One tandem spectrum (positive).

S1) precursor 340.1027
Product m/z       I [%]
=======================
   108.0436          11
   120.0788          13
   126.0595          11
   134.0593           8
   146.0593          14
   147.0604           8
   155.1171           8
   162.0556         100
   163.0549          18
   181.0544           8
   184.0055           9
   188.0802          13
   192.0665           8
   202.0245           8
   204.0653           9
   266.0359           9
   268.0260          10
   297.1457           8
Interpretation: Ion formula probably C15H18NO8+. Confidence 0.52. RT 2.5 min.
Fragment ions: 108.0436 = C6H6NO+; 134.0593 = C8H8NO+; 146.0593 = C9H8NO+; 162.0556 = C9H8NO2+; 163.0549 = C13H7+; 192.0665 = C10H10NO3+; 204.0653 = C11H10NO3+

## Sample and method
Species: Mus musculus
Instrument: maXis
Material: feces
Method: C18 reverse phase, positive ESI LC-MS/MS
Treatment: 3SL in drinking water
Time: d2 before treamtent
Treatment stage: Pre-treatment
